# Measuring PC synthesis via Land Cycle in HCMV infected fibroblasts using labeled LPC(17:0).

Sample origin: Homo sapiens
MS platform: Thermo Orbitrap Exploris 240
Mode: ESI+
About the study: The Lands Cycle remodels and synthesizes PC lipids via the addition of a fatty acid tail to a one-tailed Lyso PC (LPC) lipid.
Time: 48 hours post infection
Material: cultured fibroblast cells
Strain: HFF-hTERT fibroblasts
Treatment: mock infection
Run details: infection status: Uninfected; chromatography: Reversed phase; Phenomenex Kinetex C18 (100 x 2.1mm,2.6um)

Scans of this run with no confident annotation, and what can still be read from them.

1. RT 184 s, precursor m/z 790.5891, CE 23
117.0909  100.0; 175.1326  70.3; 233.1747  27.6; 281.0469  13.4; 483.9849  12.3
Ion C39H84NO14+, likely [M+NH4]+ of C39H80O14; structure open. Class: Organooxygen compounds. Confidence 0.78.
Fragment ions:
  233.1747 C12H25O4+
  175.1326 C9H19O3+
  117.0909 C6H13O2+
Possible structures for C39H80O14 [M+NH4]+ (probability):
  CC(O)COC(C)COC(C)COC(C)COC(C)COC(C)COC(C)COC(C)COC(C)COC(C)COC(C)COC(C)COC(C)CO (0.49)
  none of these (0.51)

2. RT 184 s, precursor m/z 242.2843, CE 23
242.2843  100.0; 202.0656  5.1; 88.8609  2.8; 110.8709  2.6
Best ion formula, uncertain: C16H36N+.

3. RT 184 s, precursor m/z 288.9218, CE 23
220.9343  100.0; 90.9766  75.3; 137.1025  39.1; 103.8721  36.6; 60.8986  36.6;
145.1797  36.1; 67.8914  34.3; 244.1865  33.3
Reads as inorganic or metal-containing ion. Confidence 0.65.

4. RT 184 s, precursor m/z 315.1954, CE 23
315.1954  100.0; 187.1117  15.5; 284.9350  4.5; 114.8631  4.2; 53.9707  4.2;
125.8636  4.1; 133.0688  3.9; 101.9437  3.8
The ion is C20H27O3+. A better scan would help confirm this.

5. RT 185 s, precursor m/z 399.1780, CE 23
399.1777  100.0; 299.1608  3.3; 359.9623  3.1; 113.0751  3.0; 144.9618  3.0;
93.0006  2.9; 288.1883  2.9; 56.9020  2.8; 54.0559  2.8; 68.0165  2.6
Best ion formula, uncertain: C18H32KO7+. Another ion of the same compound would help confirm this.

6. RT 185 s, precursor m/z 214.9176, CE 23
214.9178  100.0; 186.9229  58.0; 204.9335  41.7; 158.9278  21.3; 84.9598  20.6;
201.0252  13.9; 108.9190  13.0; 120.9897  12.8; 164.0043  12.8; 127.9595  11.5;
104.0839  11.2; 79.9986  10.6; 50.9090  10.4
Reads as inorganic or metal-containing ion. Confidence 0.80.

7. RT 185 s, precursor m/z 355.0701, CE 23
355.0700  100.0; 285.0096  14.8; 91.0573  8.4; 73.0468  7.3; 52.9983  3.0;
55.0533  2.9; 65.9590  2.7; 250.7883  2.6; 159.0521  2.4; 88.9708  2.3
Reads as siloxane background ion. Confidence 0.95.

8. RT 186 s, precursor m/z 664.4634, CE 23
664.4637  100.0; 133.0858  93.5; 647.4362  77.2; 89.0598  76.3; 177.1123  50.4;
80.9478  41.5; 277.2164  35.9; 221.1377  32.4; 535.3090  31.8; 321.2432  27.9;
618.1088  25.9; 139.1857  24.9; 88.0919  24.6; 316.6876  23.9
[M+NH4]+ of C34H62O11; best candidate, uncertain: Oxtoxynol-10, CC(C)(C)CC(C)(C)c1ccc(OCCOCCOCCOCCOCCOCCOCCOCCOCCOCCO)cc1. Class: Benzene and substituted derivatives. Confidence 0.57.
Fragment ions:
  664.4637 precursor
  647.4362 C34H63O11+
  321.2432 C20H33O3+
  277.2164 C18H29O2+
  221.1377 C10H21O5+
  177.1123 C8H17O4+
  133.0858 C6H13O3+
  89.0598 C4H9O2+
Possible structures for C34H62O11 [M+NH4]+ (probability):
  Oxtoxynol-10, CC(C)(C)CC(C)(C)c1ccc(OCCOCCOCCOCCOCCOCCOCCOCCOCCOCCO)cc1 (0.57)
  CCCCCCCCc1ccc(OCCOCCOCCOCCOCCOCCOCCOCCOCCOCCO)cc1 (0.06)
  CCCCCC(C)(C)c1ccc(OCCOCCOCCOCCOCCOCCOCCOCCOCCOCCO)cc1 (0.04)
  CC(C)(C)c1ccc(OCCOCCOCCOCCOCCOCCOCCOCCOCCOCCO)c(C(C)(C)C)c1 (0.03)
  none of these (0.30)
